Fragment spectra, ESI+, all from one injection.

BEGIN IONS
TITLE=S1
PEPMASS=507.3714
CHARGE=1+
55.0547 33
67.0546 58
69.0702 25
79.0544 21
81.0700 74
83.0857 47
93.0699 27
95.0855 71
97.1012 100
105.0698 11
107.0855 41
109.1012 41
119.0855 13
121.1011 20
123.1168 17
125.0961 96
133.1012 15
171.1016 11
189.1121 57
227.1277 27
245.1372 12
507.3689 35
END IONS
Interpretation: The ion is C30H51O6+. This scan alone may not settle the call. It comes off at 323 s.
Peak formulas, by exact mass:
  55.0547 C4H7+
  67.0546 C5H7+
  69.0702 C5H9+
  79.0544 C6H7+
  81.0700 C6H9+
  83.0857 C6H11+
  93.0699 C7H9+
  95.0855 C7H11+
  97.1012 C7H13+
  105.0698 C8H9+
  107.0855 C8H11+
  109.1012 C8H13+
  119.0855 C9H11+
  123.1168 C9H15+
  133.1012 C10H13+
  171.1016 C9H15O3+
  189.1121 C9H17O4+
  227.1277 C12H19O4+
  245.1372 C12H21O5+
  507.3689 C30H51O6+ precursor

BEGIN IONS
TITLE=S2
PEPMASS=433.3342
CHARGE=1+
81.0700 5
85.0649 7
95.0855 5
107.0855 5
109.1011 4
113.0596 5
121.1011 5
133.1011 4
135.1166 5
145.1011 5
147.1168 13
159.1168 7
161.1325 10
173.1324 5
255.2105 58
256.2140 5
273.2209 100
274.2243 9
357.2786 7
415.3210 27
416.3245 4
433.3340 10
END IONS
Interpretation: Tentatively Barbourgenin, CC1C2C(CC3C4CCC5CC(O)CCC5(C)C4CCC32C)OC12CCC(CO)CO2 or a related isomer (C27H44O4, [M+H]+). It comes off at 324 s.
Peak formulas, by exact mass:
  81.0700 C6H9+
  85.0649 C5H9O+
  95.0855 C7H11+
  107.0855 C8H11+
  113.0596 C6H9O2+
  135.1166 C10H15+
  145.1011 C11H13+
  147.1168 C11H15+
  159.1168 C12H15+
  161.1325 C12H17+
  173.1324 C13H17+
  255.2105 C19H27+ loss of C8H18O4
  273.2209 C19H29O+ loss of C8H16O3
  357.2786 C24H37O2+ loss of C3H8O2
  415.3210 C27H43O3+ loss of H2O
  433.3340 C27H45O4+ precursor

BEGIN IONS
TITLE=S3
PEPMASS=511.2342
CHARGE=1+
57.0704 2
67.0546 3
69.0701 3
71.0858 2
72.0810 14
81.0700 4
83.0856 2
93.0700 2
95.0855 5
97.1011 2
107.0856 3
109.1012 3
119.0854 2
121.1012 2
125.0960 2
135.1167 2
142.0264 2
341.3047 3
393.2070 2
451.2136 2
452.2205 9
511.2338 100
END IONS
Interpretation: Mass differences fit C2H4O2 to 451.2136. By mass alone: 135.1167 C10H15+, 119.0854 C9H11+, 109.1012 C8H13+, 107.0856 C8H11+, 97.1011 C7H13+, 95.0855 C7H11+, 93.0700 C7H9+, 83.0856 C6H11+, 81.0700 C6H9+, 72.0810 C4H10N+, 71.0858 C5H11+, 69.0701 C5H9+, 67.0546 C5H7+, 57.0704 C4H9+. Ranked ion formulas (unconfirmed): C30H31N4O4+ 0.15. It comes off at 327 s.

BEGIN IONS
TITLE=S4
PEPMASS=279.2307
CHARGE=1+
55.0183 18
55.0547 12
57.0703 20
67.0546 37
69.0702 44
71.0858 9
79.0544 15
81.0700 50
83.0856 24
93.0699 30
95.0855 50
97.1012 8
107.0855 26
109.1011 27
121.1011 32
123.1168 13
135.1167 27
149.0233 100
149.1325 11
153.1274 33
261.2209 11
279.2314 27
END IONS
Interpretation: The ion is C18H31O2+. Likely class: Fatty Acyls. It comes off at 324 s.
Peak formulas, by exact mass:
  55.0183 C3H3O+
  55.0547 C4H7+
  57.0703 C4H9+
  67.0546 C5H7+
  69.0702 C5H9+
  71.0858 C5H11+
  79.0544 C6H7+
  81.0700 C6H9+ loss of C12H22O2
  83.0856 C6H11+ loss of C12H20O2
  93.0699 C7H9+ loss of C11H22O2
  95.0855 C7H11+ loss of C11H20O2
  97.1012 C7H13+ loss of C11H18O2
  107.0855 C8H11+ loss of C10H20O2
  109.1011 C8H13+ loss of C10H18O2
  123.1168 C9H15+ loss of C9H16O2
  135.1167 C10H15+ loss of C8H16O2
  149.1325 C11H17+ loss of C7H14O2
  153.1274 C10H17O+ loss of C8H14O
  261.2209 C18H29O+ loss of H2O
  279.2314 C18H31O2+ precursor

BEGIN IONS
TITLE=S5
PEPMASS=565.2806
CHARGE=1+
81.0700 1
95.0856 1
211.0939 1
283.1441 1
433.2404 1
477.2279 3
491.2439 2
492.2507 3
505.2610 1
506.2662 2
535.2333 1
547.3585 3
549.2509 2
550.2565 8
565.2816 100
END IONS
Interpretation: Ion formula probably C34H37N4O4+. Likely class: Tetrapyrroles and derivatives. It comes off at 325 s.
Peak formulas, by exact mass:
  81.0700 C6H9+
  95.0856 C7H11+
  211.0939 C9H13N3O3+•
  283.1441 C17H19N2O2+
  433.2404 C29H29N4+ loss of C5H8O4
  477.2279 C30H29N4O2+ loss of C4H8O2
  491.2439 C31H31N4O2+ loss of C3H6O2
  492.2507 C33H34NO3+ loss of CH3N3O
  505.2610 C32H33N4O2+ loss of C2H4O2
  535.2333 C32H31N4O4+ loss of C2H6
  549.2509 C33H33N4O4+ loss of CH4
  550.2565 C33H34N4O4+•
  565.2816 C34H37N4O4+ precursor

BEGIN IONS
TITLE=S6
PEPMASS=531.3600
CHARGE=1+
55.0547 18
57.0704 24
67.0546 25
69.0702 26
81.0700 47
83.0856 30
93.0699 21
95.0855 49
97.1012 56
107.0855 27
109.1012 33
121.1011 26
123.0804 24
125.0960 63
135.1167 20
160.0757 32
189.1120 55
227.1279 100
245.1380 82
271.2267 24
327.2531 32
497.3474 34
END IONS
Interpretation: By mass alone: 135.1167 C10H15+, 109.1012 C8H13+, 107.0855 C8H11+, 97.1012 C7H13+, 95.0855 C7H11+, 93.0699 C7H9+, 83.0856 C6H11+, 81.0700 C6H9+, 69.0702 C5H9+, 67.0546 C5H7+, 57.0704 C4H9+, 55.0547 C4H7+. It comes off at 320 s.

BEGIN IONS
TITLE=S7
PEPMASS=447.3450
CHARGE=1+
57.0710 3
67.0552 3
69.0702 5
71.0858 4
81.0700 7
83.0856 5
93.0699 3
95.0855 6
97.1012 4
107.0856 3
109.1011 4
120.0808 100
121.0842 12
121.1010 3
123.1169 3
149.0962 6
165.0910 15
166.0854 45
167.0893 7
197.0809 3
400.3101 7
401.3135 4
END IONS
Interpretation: By mass alone: 120.0808 C8H10N+, 95.0855 C7H11+, 83.0856 C6H11+, 81.0700 C6H9+. It comes off at 327 s.

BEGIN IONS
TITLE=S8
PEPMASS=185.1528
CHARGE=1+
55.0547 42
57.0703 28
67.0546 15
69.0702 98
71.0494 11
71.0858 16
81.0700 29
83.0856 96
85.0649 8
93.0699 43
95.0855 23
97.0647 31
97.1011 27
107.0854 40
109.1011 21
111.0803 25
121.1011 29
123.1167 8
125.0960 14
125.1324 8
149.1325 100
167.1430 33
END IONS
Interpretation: [M+H]+ of C11H20O2; probably delta-Undecalactone, CCCCCCC1CCCC(=O)O1 or a near isomer. It comes off at 324 s.
Candidates, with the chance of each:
  delta-Undecalactone, CCCCCCC1CCCC(=O)O1 as [M+H]+ (22%)
  11-hydroxyundecanoic acid, O=C(O)CCCCCCCCCCO as [M+H-H2O]+ (6%)
  CCCCCCC1(C)CCC(=O)O1 as [M+H]+ (4%)
  other (68%)
Peak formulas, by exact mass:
  55.0547 C4H7+ loss of C7H14O2
  57.0703 C4H9+ loss of C7H12O2
  67.0546 C5H7+ loss of C6H14O2
  69.0702 C5H9+ loss of C6H12O2
  71.0494 C4H7O+ loss of C7H14O
  71.0858 C5H11+ loss of C6H10O2
  81.0700 C6H9+ loss of C5H12O2
  83.0856 C6H11+ loss of C5H10O2
  85.0649 C5H9O+ loss of C6H12O
  93.0699 C7H9+ loss of C4H12O2
  95.0855 C7H11+ loss of C4H10O2
  97.0647 C6H9O+ loss of C5H12O
  97.1011 C7H13+ loss of C4H8O2
  107.0854 C8H11+ loss of C3H10O2
  109.1011 C8H13+ loss of C3H8O2
  111.0803 C7H11O+ loss of C4H10O
  123.1167 C9H15+ loss of C2H6O2
  125.1324 C9H17+ loss of C2H4O2
  149.1325 C11H17+ loss of 2 H2O
  167.1430 C11H19O+ loss of H2O

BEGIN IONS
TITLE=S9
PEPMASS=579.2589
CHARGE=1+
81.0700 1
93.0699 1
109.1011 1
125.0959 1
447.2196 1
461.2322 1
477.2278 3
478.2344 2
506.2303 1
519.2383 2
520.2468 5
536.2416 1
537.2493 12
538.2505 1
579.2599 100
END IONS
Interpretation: Likely formula C34H34N4O5 ([M+H]+, ion C34H35N4O5+). Likely class: Tetrapyrroles and derivatives. It comes off at 326 s.
Peak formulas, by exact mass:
  81.0700 C6H9+
  93.0699 C7H9+
  109.1011 C8H13+
  447.2196 C29H27N4O+ loss of C5H8O4
  477.2278 C30H29N4O2+ loss of C4H6O3
  506.2303 C33H32NO4+ loss of CH3N3O
  519.2383 C32H31N4O3+ loss of C2H4O2
  537.2493 C32H33N4O4+ loss of C2H2O
  579.2599 C34H35N4O5+ precursor

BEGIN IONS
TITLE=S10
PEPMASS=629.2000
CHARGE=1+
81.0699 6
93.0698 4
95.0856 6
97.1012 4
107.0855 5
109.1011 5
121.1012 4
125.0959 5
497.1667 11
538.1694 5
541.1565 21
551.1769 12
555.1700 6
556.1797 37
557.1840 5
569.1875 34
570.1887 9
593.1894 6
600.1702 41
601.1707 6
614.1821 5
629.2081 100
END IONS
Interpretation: By mass alone: 109.1011 C8H13+, 107.0855 C8H11+, 97.1012 C7H13+, 95.0856 C7H11+, 93.0698 C7H9+, 81.0699 C6H9+. It comes off at 328 s.

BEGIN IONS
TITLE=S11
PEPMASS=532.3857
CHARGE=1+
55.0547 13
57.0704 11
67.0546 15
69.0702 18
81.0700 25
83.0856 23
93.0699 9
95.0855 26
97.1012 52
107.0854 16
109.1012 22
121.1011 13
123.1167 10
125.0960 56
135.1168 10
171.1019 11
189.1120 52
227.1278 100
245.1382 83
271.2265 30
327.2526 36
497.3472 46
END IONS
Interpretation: Ion formula probably C28H54NO8+. It comes off at 320 s.
Peak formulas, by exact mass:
  55.0547 C4H7+
  57.0704 C4H9+
  67.0546 C5H7+
  69.0702 C5H9+
  81.0700 C6H9+
  83.0856 C6H11+
  93.0699 C7H9+
  95.0855 C7H11+
  97.1012 C7H13+
  107.0854 C8H11+
  109.1012 C8H13+
  123.1167 C9H15+
  135.1168 C10H15+
  171.1019 C9H15O3+
  189.1120 C9H17O4+
  227.1278 C12H19O4+
  245.1382 C12H21O5+
  271.2265 C16H31O3+
  327.2526 C19H35O4+
  497.3472 C28H49O7+ loss of H2O + NH3

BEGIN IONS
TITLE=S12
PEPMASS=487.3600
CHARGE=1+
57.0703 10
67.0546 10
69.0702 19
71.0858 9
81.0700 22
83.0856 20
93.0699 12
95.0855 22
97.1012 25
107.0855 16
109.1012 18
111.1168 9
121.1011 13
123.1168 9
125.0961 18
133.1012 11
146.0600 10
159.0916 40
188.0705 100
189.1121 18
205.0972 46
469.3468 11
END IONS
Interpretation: By mass alone: 159.0916 C10H11N2+, 133.1012 C10H13+, 123.1168 C9H15+, 111.1168 C8H15+, 109.1012 C8H13+, 107.0855 C8H11+, 97.1012 C7H13+, 95.0855 C7H11+, 93.0699 C7H9+, 83.0856 C6H11+, 81.0700 C6H9+, 71.0858 C5H11+, 69.0702 C5H9+, 67.0546 C5H7+, 57.0703 C4H9+. It comes off at 321 s.

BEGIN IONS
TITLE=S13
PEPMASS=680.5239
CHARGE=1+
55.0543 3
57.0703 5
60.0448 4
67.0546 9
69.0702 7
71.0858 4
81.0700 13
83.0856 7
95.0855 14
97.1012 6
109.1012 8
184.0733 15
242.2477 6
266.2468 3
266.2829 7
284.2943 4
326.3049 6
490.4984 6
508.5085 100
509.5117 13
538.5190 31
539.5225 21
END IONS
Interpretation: By mass alone: 109.1012 C8H13+, 97.1012 C7H13+, 95.0855 C7H11+, 83.0856 C6H11+, 81.0700 C6H9+, 69.0702 C5H9+, 67.0546 C5H7+. Ranked ion formulas (unconfirmed): C43H70NO5+ 0.36. It comes off at 328 s.

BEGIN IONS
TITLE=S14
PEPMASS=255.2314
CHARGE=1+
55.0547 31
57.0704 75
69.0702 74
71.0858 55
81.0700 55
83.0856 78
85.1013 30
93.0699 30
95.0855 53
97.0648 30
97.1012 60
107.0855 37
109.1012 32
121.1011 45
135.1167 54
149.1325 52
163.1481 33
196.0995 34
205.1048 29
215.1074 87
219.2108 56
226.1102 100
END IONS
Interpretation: The ion is C16H31O2+. Likely class: Fatty Acyls. It comes off at 318 s.
Peak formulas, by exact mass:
  55.0547 C4H7+
  57.0704 C4H9+ loss of C12H22O2
  69.0702 C5H9+ loss of C11H22O2
  71.0858 C5H11+ loss of C11H20O2
  81.0700 C6H9+ loss of C10H22O2
  83.0856 C6H11+ loss of C10H20O2
  85.1013 C6H13+ loss of C10H18O2
  93.0699 C7H9+ loss of C9H22O2
  95.0855 C7H11+ loss of C9H20O2
  97.0648 C6H9O+ loss of C10H22O
  97.1012 C7H13+ loss of C9H18O2
  107.0855 C8H11+ loss of C8H20O2
  109.1012 C8H13+ loss of C8H18O2
  135.1167 C10H15+ loss of C6H16O2
  219.2108 C16H27+ loss of 2 H2O

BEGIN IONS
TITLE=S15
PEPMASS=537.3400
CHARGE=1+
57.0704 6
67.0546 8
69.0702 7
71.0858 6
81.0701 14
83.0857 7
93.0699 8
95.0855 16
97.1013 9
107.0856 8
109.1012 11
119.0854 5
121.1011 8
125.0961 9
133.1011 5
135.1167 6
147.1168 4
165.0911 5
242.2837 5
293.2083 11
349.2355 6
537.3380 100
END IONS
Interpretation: Ion formula probably C28H50NaO8+. It comes off at 322 s.
Peak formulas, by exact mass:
  57.0704 C4H9+
  67.0546 C5H7+
  69.0702 C5H9+
  71.0858 C5H11+
  81.0701 C6H9+
  83.0857 C6H11+
  93.0699 C7H9+
  95.0855 C7H11+
  97.1013 C7H13+
  107.0856 C8H11+
  109.1012 C8H13+
  119.0854 C9H11+
  133.1011 C10H13+
  135.1167 C10H15+
  147.1168 C11H15+
  165.0911 C10H13O2+
  293.2083 C16H30NaO3+
  537.3380 C28H50NaO8+ precursor

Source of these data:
Sample origin: Homo sapiens
Acquired on: Q Exactive
Clinical group: healthy
Method: C18 positive ESI, Q Exactive
Extract: ethanol-water (9:1)
Material: feces
Project: Amerindians UrbanizationGradient
